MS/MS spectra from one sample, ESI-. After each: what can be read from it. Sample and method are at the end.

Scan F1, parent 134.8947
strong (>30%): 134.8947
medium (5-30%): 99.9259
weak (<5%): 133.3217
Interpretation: Likely inorganic or metal-containing ion. A better scan would help confirm this. Confidence 0.78. Retention 18.2 min. Energy setting: 77.

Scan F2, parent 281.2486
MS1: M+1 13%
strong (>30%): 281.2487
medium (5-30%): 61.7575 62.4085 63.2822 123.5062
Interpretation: Ion formula C18H33O2-; adduct and structure open. A better scan would help confirm this. Retention 18.2 min. Energy setting: 77.

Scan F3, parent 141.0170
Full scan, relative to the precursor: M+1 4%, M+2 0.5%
strong (>30%): 59.0139 [C2H3O2- (C2H3NaO2 lost)]
weak (<5%): 70.3404 76.6356 87.8403 105.5916 141.0199
Interpretation: Best ion formula, uncertain: C4H6NaO4-. Another ion of the same compound would help confirm this. Confidence 0.84. Retention 18.2 min. Energy setting: 77.

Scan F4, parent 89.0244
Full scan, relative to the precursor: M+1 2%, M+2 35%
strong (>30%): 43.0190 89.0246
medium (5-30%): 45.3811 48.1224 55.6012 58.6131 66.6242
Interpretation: Ion formula C3H5O3-; adduct and structure open. A better scan would help confirm this. Retention 18.1 min. Energy setting: 77.

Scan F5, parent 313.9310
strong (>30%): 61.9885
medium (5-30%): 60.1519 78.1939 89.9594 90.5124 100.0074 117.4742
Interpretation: Likely inorganic or metal-containing ion. A better scan would help confirm this. Confidence 0.78. Retention 18.1 min. Energy setting: 77.

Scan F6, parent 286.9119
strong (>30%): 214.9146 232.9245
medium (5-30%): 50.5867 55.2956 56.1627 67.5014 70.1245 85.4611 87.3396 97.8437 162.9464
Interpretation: Likely inorganic or metal-containing ion. A better scan would help confirm this. Confidence 0.78. Retention 18.2 min. Energy setting: 77.

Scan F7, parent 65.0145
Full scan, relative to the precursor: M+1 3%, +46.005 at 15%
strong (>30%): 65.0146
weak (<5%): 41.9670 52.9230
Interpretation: Ion formula C3HN2-; adduct and structure open. A better scan would help confirm this. Retention 18.2 min. Energy setting: 77.

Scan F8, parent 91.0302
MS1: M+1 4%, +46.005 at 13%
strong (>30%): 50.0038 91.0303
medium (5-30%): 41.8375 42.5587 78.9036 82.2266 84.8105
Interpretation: Ion formula C5H3N2-; adduct and structure open. A better scan would help confirm this. Retention 18.1 min. Energy setting: 77.

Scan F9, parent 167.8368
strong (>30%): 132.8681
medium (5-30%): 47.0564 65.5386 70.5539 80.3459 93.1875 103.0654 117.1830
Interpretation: Likely inorganic or metal-containing ion. A better scan would help confirm this. Confidence 0.78. Retention 18.1 min. Energy setting: 77.

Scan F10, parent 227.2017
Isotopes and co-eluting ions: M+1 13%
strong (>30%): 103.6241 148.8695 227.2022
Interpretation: Ion formula C14H27O2-; adduct and structure open. A better scan would help confirm this. Retention 18.2 min. Energy setting: 77.

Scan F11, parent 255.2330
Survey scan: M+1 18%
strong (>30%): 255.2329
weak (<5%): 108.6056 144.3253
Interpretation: Ion formula C16H31O2-; adduct and structure open. A better scan would help confirm this. Retention 18.2 min. Energy setting: 77.

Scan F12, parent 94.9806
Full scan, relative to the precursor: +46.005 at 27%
strong (>30%): 76.9701 [CHO2S- (H2O lost)] 94.9808 [CH3O3S- (precursor)]
medium (5-30%): 48.9409 48.9438
Interpretation: Ion formula CH3O3S-; adduct and structure open. A better scan would help confirm this. Confidence 0.98. Retention 18.1 min. Energy setting: 77.
Possible structures for CH4O3S [M-H]- (probability): Methanesulfonic acid, CS(=O)(=O)O: 26%; C=S(=O)(O)O: 5%; hydroxymethanesulfinic acid, O=S(O)CO: 3%; other: 66%

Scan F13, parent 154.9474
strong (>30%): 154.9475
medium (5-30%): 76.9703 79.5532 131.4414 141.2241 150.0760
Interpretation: Best ion formula, uncertain: C2H3O4S2-. A better scan would help confirm this. The spectrum may be mixed. Retention 18.1 min. Energy setting: 77.

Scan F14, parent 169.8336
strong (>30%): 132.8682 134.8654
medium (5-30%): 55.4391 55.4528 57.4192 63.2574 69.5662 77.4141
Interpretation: Likely inorganic or metal-containing ion. A better scan would help confirm this. Confidence 0.78. Retention 18.1 min. Energy setting: 77.

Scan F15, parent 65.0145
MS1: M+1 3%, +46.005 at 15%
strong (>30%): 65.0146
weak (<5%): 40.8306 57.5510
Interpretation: Best ion formula, uncertain: C3HN2-. A better scan would help confirm this. Retention 18.1 min. Energy setting: 77.

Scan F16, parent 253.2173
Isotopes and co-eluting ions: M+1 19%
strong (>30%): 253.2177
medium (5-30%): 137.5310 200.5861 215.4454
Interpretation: Ion formula C16H29O2-; adduct and structure open. A better scan would help confirm this. Retention 18.1 min. Energy setting: 77.

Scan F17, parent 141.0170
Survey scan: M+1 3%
strong (>30%): 59.0139 [C2H3O2- (C2H3NaO2 lost)]
weak (<5%): 42.8091 60.1348 73.8534 74.4735 106.3271 113.0706
Interpretation: Best ion formula, uncertain: C4H6NaO4-. Another ion of the same compound would help confirm this. Confidence 0.85. Retention 18.1 min. Energy setting: 77.

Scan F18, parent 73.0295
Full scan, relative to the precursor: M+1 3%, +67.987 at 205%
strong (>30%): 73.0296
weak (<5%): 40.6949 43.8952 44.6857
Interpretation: Best ion formula, uncertain: C3H5O2-. A better scan would help confirm this. Retention 18.2 min. Energy setting: 77.

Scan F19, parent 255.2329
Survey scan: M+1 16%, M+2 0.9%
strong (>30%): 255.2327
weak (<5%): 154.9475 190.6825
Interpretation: Ion formula C16H31O2-; adduct and structure open. A better scan would help confirm this. Retention 18.1 min. Energy setting: 77.

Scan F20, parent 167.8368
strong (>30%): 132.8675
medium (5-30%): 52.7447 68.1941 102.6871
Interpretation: Likely inorganic or metal-containing ion. A better scan would help confirm this. Confidence 0.78. Retention 18.2 min. Energy setting: 77.

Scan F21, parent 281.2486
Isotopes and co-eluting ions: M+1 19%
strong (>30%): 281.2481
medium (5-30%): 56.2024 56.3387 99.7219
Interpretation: Ion formula C18H33O2-; adduct and structure open. A better scan would help confirm this. Retention 18.1 min. Energy setting: 77.

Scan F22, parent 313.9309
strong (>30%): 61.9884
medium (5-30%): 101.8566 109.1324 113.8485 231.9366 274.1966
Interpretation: Likely inorganic or metal-containing ion. A better scan would help confirm this. Confidence 0.78. Retention 18.2 min. Energy setting: 77.

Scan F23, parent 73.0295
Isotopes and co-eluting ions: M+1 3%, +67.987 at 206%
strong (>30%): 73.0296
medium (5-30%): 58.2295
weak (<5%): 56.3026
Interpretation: Ion formula C3H5O2-; adduct and structure open. A better scan would help confirm this. Retention 18.1 min. Energy setting: 77.

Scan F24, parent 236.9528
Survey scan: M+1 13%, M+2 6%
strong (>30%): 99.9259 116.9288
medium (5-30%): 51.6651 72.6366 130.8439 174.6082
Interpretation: Likely inorganic or metal-containing ion. A better scan would help confirm this. Confidence 0.78. Retention 18.2 min. Energy setting: 77.

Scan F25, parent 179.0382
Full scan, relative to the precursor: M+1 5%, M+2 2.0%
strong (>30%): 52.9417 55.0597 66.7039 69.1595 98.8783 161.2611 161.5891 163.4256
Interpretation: Best ion formula, uncertain: C6H11O4S-. A better scan would help confirm this. Much of the strong signal is not assigned to this ion. Retention 18.1 min. Energy setting: 77.

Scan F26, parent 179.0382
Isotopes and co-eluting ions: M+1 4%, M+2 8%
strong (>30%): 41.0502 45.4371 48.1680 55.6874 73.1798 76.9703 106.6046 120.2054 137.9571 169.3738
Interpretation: Best ion formula, uncertain: C6H11O4S-. Much of the strong signal is not assigned to this ion. Retention 18.2 min. Energy setting: 77.

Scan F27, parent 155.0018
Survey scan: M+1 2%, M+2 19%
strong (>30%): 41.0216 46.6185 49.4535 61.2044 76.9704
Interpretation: Ion formula C3H7O5S-; adduct and structure open. A better scan would help confirm this. Retention 18.2 min. Energy setting: 77.

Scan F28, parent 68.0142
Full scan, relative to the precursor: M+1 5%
strong (>30%): 50.0036 [C3N- (H2O lost)] 68.0143 [C3H2NO- (precursor)]
medium (5-30%): 52.0196
Interpretation: C3H2NO-; most likely C3H3NO as [M-H]-. No structure assigned. A better scan would help confirm this. Confidence 0.86. Retention 18.1 min. Energy setting: 77.

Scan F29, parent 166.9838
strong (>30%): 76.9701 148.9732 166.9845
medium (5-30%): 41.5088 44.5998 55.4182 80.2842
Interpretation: Likely inorganic or metal-containing ion. Confidence 0.80. Retention 18.2 min. Energy setting: 77.

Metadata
MS platform: Thermo Orbitrap Exploris 240
Sample metadata: run type: pooled QC; material: Bacterial cells
Data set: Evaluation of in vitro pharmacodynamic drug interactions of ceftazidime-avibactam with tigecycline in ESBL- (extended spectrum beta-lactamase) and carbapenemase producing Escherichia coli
